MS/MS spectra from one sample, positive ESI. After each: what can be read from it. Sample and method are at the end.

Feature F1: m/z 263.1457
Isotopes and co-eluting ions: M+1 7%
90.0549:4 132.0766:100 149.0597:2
Ion formula C8H19N6O4+; adduct and structure open. This scan alone may not settle the call. Confidence 0.98. Retention time: 3.0 min. CE 27.5.

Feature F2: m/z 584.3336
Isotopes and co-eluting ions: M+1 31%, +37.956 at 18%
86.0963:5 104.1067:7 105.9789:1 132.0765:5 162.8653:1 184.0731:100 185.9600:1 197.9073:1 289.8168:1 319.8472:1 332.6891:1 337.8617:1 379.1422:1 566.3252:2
A weak lead: LPC 22:6;O, C30H50NO8P, [M+H]+. Confidence 0.54. Retention time: 3.0 min. CE 27.5.

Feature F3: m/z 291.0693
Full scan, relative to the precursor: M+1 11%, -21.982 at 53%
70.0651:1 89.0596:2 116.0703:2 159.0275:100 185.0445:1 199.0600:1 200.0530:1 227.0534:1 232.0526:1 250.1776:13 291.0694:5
Mass differences fit C5H8O4 to 159.0275. [M+Na]+ of C10H12N4O5, probably Inosine, O=c1nc[nH]c2c1ncn2C1OC(CO)C(O)C1O. Likely class: Purine nucleosides. Confidence 0.72. Retention time: 3.0 min. CE 27.5.
Candidates for C10H12N4O5 [M+Na]+, with the chance of each: Inosine, O=c1nc[nH]c2c1ncn2C1OC(CO)C(O)C1O 72%; Allopurinol riboside, OCC1OC(n2ncc3c(O)ncnc32)C(O)C1O 4%; other 24%

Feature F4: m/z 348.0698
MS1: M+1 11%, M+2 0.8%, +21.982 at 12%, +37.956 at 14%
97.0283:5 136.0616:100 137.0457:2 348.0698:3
Peaks explained: 136.0616 C5H6N5+, 97.0283 C5H5O2+. [M+H]+ of C10H14N5O7P; best candidate, uncertain: adenosine 5'-monophosphate, Nc1ncnc2c1ncn2C1OC(COP(=O)(O)O)C(O)C1O. Likely class: Purine nucleotides. Confidence 0.58. Retention time: 3.0 min. CE 27.5.
Candidates for C10H14N5O7P [M+H]+, with the chance of each: adenosine 5'-monophosphate, Nc1ncnc2c1ncn2C1OC(COP(=O)(O)O)C(O)C1O 58%; 3'-AMP, Nc1ncnc2c1ncn2C1OC(CO)C(OP(=O)(O)O)C1O 3%; other 39%

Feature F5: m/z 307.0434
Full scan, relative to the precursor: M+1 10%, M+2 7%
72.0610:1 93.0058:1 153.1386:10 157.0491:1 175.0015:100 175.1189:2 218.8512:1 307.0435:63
Mass differences fit C5H8O4 to 175.0015. Tentatively Inosine, O=c1nc[nH]c2c1ncn2C1OC(CO)C(O)C1O or a related isomer (C10H12N4O5, [M+K]+). Confidence 0.53. Retention time: 3.1 min. CE 27.5.
Candidates for C10H12N4O5 [M+K]+, with the chance of each: Inosine, O=c1nc[nH]c2c1ncn2C1OC(CO)C(O)C1O 48%; other 52%

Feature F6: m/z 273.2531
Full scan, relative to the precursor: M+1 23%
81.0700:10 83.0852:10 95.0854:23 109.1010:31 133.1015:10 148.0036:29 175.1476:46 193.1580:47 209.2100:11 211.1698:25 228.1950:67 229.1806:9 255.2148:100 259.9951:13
Mass differences fit C2H7N to 228.1950. By mass alone: 83.0852 C6H11+. Retention time: 3.1 min. CE 27.5.

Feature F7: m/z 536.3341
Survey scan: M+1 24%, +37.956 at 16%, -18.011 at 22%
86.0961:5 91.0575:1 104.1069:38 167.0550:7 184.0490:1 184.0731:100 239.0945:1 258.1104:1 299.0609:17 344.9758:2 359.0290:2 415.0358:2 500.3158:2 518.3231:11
Mass differences fit H2O to 518.3231. Assigned ions: 518.3231 C26H49NO7P+, 104.1069 C5H14NO+. A weak lead: LPC 18:2;O, C26H50NO8P, [M+H]+. Confidence 0.93. Retention time: 3.1 min. CE 27.5.

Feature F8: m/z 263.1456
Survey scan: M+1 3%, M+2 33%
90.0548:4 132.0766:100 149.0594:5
Ion formula C8H19N6O4+; adduct and structure open. This scan alone may not settle the call. Confidence 0.98. Retention time: 3.1 min. CE 27.5.

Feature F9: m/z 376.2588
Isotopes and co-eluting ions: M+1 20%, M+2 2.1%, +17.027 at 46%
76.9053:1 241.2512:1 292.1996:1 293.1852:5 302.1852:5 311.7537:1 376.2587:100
Main product ions: 302.1852 C17H24N3O2+, 293.1852 C16H25N2O3+. Tentatively CC(C)(C)C(=O)Nc1cc(NC(=O)C(C)(C)C)cc(NC(=O)C(C)(C)C)c1 or a related isomer (C21H33N3O3, [M+H]+). Confidence 0.52. Retention time: 3.2 min. CE 27.5.
Candidates for C21H33N3O3 [M+H]+, with the chance of each: CC(C)(C)C(=O)Nc1cc(NC(=O)C(C)(C)C)cc(NC(=O)C(C)(C)C)c1 33%; N-[3,5-bis(2-methylbutanoylamino)phenyl]-2-methylbutanamide, CCC(C)C(=O)Nc1cc(NC(=O)C(C)CC)cc(NC(=O)C(C)CC)c1 10%; CC(C)(C)C(=O)Nc1ccc(NC(=O)C(C)(C)C)c(NC(=O)C(C)(C)C)c1 3%; other 54%

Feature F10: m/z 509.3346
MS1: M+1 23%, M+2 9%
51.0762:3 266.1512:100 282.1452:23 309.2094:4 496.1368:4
Candidate ion formulas, none certain: C24H50N2O7P+ 0.12. Retention time: 3.2 min. CE 27.5.

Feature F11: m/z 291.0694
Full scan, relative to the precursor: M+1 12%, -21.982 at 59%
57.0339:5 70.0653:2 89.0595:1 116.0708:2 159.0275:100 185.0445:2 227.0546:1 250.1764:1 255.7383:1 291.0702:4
Mass differences fit C5H8O4 to 159.0275. Assigned ions: 159.0275 C5H4N4NaO+, 57.0339 C3H5O+. [M+Na]+ of C10H12N4O5, probably Inosine, O=c1nc[nH]c2c1ncn2C1OC(CO)C(O)C1O. Likely class: Purine nucleosides. Confidence 0.73. Retention time: 3.2 min. CE 27.5.
Candidates for C10H12N4O5 [M+Na]+, with the chance of each: Inosine, O=c1nc[nH]c2c1ncn2C1OC(CO)C(O)C1O 73%; Allopurinol riboside, OCC1OC(n2ncc3c(O)ncnc32)C(O)C1O 4%; other 23%

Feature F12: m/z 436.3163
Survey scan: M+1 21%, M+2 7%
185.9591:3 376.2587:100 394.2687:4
Ion formula probably C24H42N3O4+. Confidence 0.51. Retention time: 3.2 min. CE 27.5.
Candidates for C24H38N2O4 [M+NH4]+, with the chance of each: Valbenazine, COc1cc2c(cc1OC)C1CC(OC(=O)C(N)C(C)C)C(CC(C)C)CN1CC2 30%; other 70%

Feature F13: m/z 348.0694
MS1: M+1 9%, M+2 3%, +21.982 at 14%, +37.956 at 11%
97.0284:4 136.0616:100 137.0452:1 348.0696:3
Tentatively adenosine 5'-monophosphate, Nc1ncnc2c1ncn2C1OC(COP(=O)(O)O)C(O)C1O or a related isomer (C10H14N5O7P, [M+H]+). Confidence 0.64. Retention time: 3.2 min. CE 27.5.
Candidates for C10H14N5O7P [M+H]+, with the chance of each: adenosine 5'-monophosphate, Nc1ncnc2c1ncn2C1OC(COP(=O)(O)O)C(O)C1O 47%; 2'-Adenylic acid, Nc1ncnc2c1ncn2C1OC(CO)C(O)C1OP(=O)(O)O 6%; Alpha-adenosine monophosphate, Nc1ncnc2ncn(C3OC(COP(=O)(O)O)C(O)C3O)c12 4%; 3'-AMP, Nc1ncnc2c1ncn2C1OC(CO)C(OP(=O)(O)O)C1O 4%; other 39%

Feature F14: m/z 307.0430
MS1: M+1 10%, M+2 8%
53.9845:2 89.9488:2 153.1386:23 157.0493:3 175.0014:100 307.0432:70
Mass differences fit C5H8O4 to 175.0014. [M+K]+ of C10H12N4O5, probably Inosine, O=c1nc[nH]c2c1ncn2C1OC(CO)C(O)C1O. This ion alone may not settle the call. Confidence 0.71. Retention time: 3.2 min. CE 27.5.

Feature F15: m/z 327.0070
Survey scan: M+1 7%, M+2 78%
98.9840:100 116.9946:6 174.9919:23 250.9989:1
Ion formula probably C9H19Cl3O4P+. Confidence 0.80. Retention time: 3.2 min. CE 27.5.
Candidates for C9H18Cl3O4P [M+H]+, with the chance of each: Tris(2-chloropropyl) phosphate, CC(Cl)COP(=O)(OCC(C)Cl)OCC(C)Cl 33%; Tris(1-chloro-2-propyl)phosphate, CC(CCl)OP(=O)(OC(C)CCl)OC(C)CCl 17%; bis(1-chloropropan-2-yl) 2-chloropropyl phosphate, CC(Cl)COP(=O)(OC(C)CCl)OC(C)CCl 6%; 1-chloropropan-2-yl bis(2-chloropropyl) phosphate, CC(Cl)COP(=O)(OCC(C)Cl)OC(C)CCl 4%; Tris(3-chloropropyl) phosphate, O=P(OCCCCl)(OCCCCl)OCCCCl 4%; other 36%

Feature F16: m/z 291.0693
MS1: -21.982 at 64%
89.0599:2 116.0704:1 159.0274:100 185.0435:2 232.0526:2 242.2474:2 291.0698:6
Mass differences fit C5H8O4 to 159.0274. Likely formula C10H12N4O5 ([M+Na]+, ion C10H12N4NaO5+). Confidence 0.70. Retention time: 3.4 min. CE 27.5.
Candidates for C10H12N4O5 [M+Na]+, with the chance of each: Inosine, O=c1nc[nH]c2c1ncn2C1OC(CO)C(O)C1O 49%; other 51%

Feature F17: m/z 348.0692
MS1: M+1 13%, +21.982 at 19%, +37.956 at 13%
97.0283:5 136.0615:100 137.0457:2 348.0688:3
Tentatively adenosine 5'-monophosphate, Nc1ncnc2c1ncn2C1OC(COP(=O)(O)O)C(O)C1O or a related isomer (C10H14N5O7P, [M+H]+). Confidence 0.52. Retention time: 3.4 min. CE 27.5.
Candidates for C10H14N5O7P [M+H]+, with the chance of each: adenosine 5'-monophosphate, Nc1ncnc2c1ncn2C1OC(COP(=O)(O)O)C(O)C1O 47%; 2'-Adenylic acid, Nc1ncnc2c1ncn2C1OC(CO)C(O)C1OP(=O)(O)O 7%; Alpha-adenosine monophosphate, Nc1ncnc2ncn(C3OC(COP(=O)(O)O)C(O)C3O)c12 4%; 3'-AMP, Nc1ncnc2c1ncn2C1OC(CO)C(OP(=O)(O)O)C1O 4%; other 38%

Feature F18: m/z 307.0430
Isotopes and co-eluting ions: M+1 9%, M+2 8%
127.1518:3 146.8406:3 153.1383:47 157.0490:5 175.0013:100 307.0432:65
Mass differences fit C5H8O4 to 175.0013. [M+K]+ of C10H12N4O5; best candidate, uncertain: Inosine, O=c1nc[nH]c2c1ncn2C1OC(CO)C(O)C1O. This ion alone may not settle the call. Confidence 0.59. Retention time: 3.4 min. CE 27.5.

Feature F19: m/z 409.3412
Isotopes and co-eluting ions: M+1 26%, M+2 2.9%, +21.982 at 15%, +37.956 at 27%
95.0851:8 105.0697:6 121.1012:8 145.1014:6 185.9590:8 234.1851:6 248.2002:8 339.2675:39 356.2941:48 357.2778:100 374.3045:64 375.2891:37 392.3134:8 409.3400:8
Mass differences fit H2O + NH3 to 374.3045. Ion formula probably C24H45N2O3+. Retention time: 3.5 min. CE 27.5.

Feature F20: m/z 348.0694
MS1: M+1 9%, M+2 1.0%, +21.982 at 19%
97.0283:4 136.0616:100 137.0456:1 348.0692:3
Tentatively adenosine 5'-monophosphate, Nc1ncnc2c1ncn2C1OC(COP(=O)(O)O)C(O)C1O or a related isomer (C10H14N5O7P, [M+H]+). Confidence 0.56. Retention time: 3.6 min. CE 27.5.
Candidates for C10H14N5O7P [M+H]+, with the chance of each: adenosine 5'-monophosphate, Nc1ncnc2c1ncn2C1OC(COP(=O)(O)O)C(O)C1O 47%; 2'-Adenylic acid, Nc1ncnc2c1ncn2C1OC(CO)C(O)C1OP(=O)(O)O 7%; 3'-AMP, Nc1ncnc2c1ncn2C1OC(CO)C(OP(=O)(O)O)C1O 4%; Alpha-adenosine monophosphate, Nc1ncnc2ncn(C3OC(COP(=O)(O)O)C(O)C3O)c12 4%; other 38%

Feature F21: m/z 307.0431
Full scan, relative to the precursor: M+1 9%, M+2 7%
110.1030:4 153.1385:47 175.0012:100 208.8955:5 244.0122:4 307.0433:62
Mass differences fit C5H8O4 to 175.0012. Retention time: 3.6 min. CE 27.5.

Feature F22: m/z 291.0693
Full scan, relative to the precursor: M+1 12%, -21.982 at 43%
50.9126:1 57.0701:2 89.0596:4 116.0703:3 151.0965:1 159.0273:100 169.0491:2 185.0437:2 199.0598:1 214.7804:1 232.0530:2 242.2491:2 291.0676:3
Mass differences fit C5H8O4 to 159.0273. Ion formula probably C10H12N4NaO5+. Confidence 0.70. Retention time: 3.6 min. CE 27.5.
Candidates for C10H12N4O5 [M+Na]+, with the chance of each: Inosine, O=c1nc[nH]c2c1ncn2C1OC(CO)C(O)C1O 33%; Allopurinol riboside, OCC1OC(n2ncc3c(O)ncnc32)C(O)C1O 3%; O=c1ncn(C2OC(CO)C(O)C2O)c2nc[nH]c12 3%; other 61%

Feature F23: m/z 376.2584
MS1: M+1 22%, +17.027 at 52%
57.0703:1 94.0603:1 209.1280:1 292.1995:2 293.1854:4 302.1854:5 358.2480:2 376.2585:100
Mass differences fit H2O to 358.2480. Peaks explained: 358.2480 C21H32N3O2+, 302.1854 C17H24N3O2+, 293.1854 C16H25N2O3+, 209.1280 C11H17N2O2+, 57.0703 C4H9+. [M+H]+ of C21H33N3O3, probably CC(C)(C)C(=O)Nc1cc(NC(=O)C(C)(C)C)cc(NC(=O)C(C)(C)C)c1. Likely class: Benzene and substituted derivatives. Confidence 0.76. Retention time: 3.7 min. CE 27.5.
Candidates for C21H33N3O3 [M+H]+, with the chance of each: CC(C)(C)C(=O)Nc1cc(NC(=O)C(C)(C)C)cc(NC(=O)C(C)(C)C)c1 76%; other 24%

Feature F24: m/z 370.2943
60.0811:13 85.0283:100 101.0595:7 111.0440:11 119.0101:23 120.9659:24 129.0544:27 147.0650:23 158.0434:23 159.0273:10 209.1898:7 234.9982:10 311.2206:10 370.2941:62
Ion formula C21H40NO4+; adduct and structure open. Likely class: Fatty Acyls. Confidence 1.00. The spectrum may be mixed. Retention time: 3.7 min. CE 27.5.

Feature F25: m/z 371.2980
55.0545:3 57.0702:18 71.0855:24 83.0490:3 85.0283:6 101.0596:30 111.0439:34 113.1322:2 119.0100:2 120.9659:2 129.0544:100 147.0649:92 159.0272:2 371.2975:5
A weak lead: CAR 14:1, C21H40NO4, [M]+. What was isolated is the M+1 isotope of that ion. Confidence 0.57. The spectrum may be mixed. Retention time: 3.7 min. CE 27.5.

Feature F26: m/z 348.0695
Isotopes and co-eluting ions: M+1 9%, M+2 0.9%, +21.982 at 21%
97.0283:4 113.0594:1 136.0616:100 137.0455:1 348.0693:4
Tentatively adenosine 5'-monophosphate, Nc1ncnc2c1ncn2C1OC(COP(=O)(O)O)C(O)C1O or a related isomer (C10H14N5O7P, [M+H]+). Confidence 0.65. Retention time: 3.7 min. CE 27.5.
Candidates for C10H14N5O7P [M+H]+, with the chance of each: adenosine 5'-monophosphate, Nc1ncnc2c1ncn2C1OC(COP(=O)(O)O)C(O)C1O 41%; 2'-Adenylic acid, Nc1ncnc2c1ncn2C1OC(CO)C(O)C1OP(=O)(O)O 7%; 3'-AMP, Nc1ncnc2c1ncn2C1OC(CO)C(OP(=O)(O)O)C1O 5%; Alpha-adenosine monophosphate, Nc1ncnc2ncn(C3OC(COP(=O)(O)O)C(O)C3O)c12 3%; other 44%

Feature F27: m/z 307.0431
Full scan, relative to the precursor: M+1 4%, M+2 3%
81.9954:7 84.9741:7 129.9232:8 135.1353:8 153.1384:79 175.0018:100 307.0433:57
Mass differences fit C5H8O4 to 175.0018. Retention time: 3.8 min. CE 27.5.

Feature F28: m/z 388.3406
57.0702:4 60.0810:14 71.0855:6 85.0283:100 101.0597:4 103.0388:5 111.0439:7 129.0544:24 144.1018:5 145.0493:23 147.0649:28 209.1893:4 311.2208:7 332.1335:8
[M+NH4]+ of C22H42O4, probably Di(2-ethylhexyl) adipate, CCCCC(CC)COC(=O)CCCCC(=O)OCC(CC)CCCC. Likely class: Fatty Acyls. This scan alone may not settle the call. Confidence 0.87. The spectrum may be mixed. Retention time: 3.8 min. CE 27.5.
Candidates for C22H42O4 [M+NH4]+, with the chance of each: Di(2-ethylhexyl) adipate, CCCCC(CC)COC(=O)CCCCC(=O)OCC(CC)CCCC 87%; other 13%

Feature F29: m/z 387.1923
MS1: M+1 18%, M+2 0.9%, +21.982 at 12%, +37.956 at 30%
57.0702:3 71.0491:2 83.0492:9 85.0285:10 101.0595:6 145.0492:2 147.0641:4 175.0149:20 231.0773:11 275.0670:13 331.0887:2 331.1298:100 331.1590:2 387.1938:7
Mass differences fit C4H8 to 331.1298. Ion formula probably C21H27N2O5+. Retention time: 3.9 min. CE 27.5.

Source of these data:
Mass spectrometer: Thermo Q Exactive Orbitrap
Study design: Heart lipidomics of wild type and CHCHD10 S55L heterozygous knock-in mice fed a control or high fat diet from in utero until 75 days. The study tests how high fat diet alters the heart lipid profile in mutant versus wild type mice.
This injection: method: positive mode; run type: pooled QC; genotype: WT; treatment: Control Diet; chromatography: Reversed phase; Imtakt Cadenza CD-C18 (150 x 2.1mm, 3um)
Project: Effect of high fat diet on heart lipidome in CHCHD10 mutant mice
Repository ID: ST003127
